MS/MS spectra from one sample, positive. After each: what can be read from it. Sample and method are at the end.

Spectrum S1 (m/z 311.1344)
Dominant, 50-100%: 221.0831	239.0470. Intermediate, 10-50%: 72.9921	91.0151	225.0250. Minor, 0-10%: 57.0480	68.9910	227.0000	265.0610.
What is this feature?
Reads as siloxane background ion. A better scan would help confirm this. (p = 0.93). Observed at 704 s.

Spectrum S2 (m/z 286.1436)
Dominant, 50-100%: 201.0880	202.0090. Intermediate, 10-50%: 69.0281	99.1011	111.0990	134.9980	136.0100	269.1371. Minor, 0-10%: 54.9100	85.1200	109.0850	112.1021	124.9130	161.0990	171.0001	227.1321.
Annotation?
Ion formula C17H20NO3+; adduct and structure open. A better scan would help confirm this. Some main peaks are unassigned, so the spectrum may be mixed. Observed at 704 s.

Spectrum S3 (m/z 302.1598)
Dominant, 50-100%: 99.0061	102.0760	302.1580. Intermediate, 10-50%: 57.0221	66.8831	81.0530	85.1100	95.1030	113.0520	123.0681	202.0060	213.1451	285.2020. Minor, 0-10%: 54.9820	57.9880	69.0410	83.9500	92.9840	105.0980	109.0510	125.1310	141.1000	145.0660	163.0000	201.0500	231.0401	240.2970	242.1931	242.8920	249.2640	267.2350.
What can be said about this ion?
Ion formula C14H24NO6+; adduct and structure open. A better scan would help confirm this. Some main peaks are unassigned, so the spectrum may be mixed. Observed at 704 s.

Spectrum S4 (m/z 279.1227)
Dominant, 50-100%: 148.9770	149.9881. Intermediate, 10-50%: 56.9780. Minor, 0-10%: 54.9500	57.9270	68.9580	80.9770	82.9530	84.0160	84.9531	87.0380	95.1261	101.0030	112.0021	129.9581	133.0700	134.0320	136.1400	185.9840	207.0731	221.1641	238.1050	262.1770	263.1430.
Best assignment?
Ion formula C15H19O5+; adduct and structure open. A better scan would help confirm this. Some main peaks are unassigned, so the spectrum may be mixed. Observed at 704 s.

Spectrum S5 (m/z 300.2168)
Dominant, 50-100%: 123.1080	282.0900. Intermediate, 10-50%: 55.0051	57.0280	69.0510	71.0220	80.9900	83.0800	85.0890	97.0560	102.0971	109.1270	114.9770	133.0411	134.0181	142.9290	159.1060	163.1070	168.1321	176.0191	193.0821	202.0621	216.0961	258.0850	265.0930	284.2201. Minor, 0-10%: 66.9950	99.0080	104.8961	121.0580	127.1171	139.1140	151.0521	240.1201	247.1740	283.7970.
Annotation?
Best ion formula, uncertain: C16H30NO4+. Some main peaks are unassigned, so the spectrum may be mixed. Observed at 704 s.

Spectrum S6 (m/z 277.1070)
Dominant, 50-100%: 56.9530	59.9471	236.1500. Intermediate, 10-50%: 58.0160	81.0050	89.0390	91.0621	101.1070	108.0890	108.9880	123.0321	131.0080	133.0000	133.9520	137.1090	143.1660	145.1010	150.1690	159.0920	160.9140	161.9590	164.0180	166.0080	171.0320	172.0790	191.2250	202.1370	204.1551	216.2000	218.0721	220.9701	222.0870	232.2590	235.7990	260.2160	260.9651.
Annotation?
Best ion formula, uncertain: C15H17O5+. A better scan would help confirm this. Some main peaks are unassigned, so the spectrum may be mixed. Observed at 704 s.

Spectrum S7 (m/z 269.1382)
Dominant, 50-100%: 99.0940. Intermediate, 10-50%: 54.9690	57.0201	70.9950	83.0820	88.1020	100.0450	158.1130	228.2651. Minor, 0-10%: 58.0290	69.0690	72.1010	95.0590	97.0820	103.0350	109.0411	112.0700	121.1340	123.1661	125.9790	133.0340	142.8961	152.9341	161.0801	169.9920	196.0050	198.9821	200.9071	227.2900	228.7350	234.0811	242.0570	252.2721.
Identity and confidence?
Best ion formula, uncertain: C14H21O5+. This spectrum alone may not be enough to confirm it. Some main peaks are unassigned, so the spectrum may be mixed. Observed at 705 s.

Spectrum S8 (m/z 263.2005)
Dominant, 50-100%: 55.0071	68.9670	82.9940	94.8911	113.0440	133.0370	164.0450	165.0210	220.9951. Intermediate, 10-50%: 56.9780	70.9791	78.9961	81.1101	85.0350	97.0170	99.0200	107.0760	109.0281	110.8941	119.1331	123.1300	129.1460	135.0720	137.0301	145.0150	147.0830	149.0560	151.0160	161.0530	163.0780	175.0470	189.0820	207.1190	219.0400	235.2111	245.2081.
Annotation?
Best ion formula, uncertain: C17H27O2+. Some main peaks are unassigned, so the spectrum may be mixed. Observed at 705 s.

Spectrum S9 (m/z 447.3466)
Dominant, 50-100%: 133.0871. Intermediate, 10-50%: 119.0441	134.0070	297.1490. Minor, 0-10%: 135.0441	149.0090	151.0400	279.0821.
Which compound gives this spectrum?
Best ion formula, uncertain: C28H47O4+. Observed at 705 s.

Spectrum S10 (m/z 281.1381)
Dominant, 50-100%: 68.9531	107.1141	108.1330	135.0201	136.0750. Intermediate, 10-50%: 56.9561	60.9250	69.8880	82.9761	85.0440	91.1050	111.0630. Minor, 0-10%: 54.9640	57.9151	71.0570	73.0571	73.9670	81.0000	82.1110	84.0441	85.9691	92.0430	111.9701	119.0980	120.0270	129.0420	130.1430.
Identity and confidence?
Ion formula C15H21O5+; adduct and structure open. A better scan would help confirm this. Some main peaks are unassigned, so the spectrum may be mixed. Observed at 705 s.

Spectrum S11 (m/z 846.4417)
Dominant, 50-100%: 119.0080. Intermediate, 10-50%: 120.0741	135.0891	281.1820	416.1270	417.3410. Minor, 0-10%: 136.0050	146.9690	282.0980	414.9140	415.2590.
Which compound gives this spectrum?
Best ion formula, uncertain: C48H64NO12+. Another ion of the same compound would help confirm this. Some main peaks are unassigned, so the spectrum may be mixed. Observed at 705 s.

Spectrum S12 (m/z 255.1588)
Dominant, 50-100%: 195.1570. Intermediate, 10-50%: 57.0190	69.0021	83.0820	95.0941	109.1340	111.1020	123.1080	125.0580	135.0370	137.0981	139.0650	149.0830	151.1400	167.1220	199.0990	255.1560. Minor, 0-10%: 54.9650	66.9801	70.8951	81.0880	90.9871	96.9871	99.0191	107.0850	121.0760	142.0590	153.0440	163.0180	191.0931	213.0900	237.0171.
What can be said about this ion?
Ion formula C14H23O4+; adduct and structure open. A better scan would help confirm this. Some main peaks are unassigned, so the spectrum may be mixed. Observed at 705 s.

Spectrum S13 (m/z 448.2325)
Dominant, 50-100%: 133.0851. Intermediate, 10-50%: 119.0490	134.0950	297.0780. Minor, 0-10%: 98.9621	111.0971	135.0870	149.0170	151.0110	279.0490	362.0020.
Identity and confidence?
Ion C24H34NO7+, likely [M+NH4]+ of C24H30O7; structure open. A better scan would help confirm this. (p = 0.71). Observed at 705 s.
Fragment ions: 119.0490 C8H7O+ | 279.0490 C13H11O7+

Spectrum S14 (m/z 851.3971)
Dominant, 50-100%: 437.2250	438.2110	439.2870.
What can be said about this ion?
Best ion formula, uncertain: C48H60NaO12+. A better scan would help confirm this. Observed at 705 s.

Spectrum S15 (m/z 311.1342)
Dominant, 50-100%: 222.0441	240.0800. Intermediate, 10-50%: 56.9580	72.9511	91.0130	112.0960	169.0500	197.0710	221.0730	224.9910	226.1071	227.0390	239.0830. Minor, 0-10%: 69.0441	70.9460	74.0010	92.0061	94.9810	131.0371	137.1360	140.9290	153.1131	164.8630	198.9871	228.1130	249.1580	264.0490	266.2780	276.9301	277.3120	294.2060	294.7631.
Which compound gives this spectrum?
Reads as siloxane background ion. A better scan would help confirm this. (p = 0.93). Observed at 706 s.

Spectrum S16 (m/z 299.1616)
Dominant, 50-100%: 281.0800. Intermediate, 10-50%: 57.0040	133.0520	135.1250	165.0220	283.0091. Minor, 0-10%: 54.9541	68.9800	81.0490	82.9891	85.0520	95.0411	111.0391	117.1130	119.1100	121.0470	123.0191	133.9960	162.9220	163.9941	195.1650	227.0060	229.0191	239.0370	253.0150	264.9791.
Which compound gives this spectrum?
Best ion formula, uncertain: C17H24NaO3+. Another ion of the same compound would help confirm this. Observed at 706 s.

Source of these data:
Species: Homo sapiens
Instrument: Orbitrap Eclipse
Material: plasma (NIST SRM 1950 reference material)
Method: MS/MS in quadrupole linear ion trap
Data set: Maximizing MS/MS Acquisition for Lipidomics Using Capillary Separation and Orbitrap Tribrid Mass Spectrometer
Keywords: lipidomics, nanoLC, tribrid instrument
Repository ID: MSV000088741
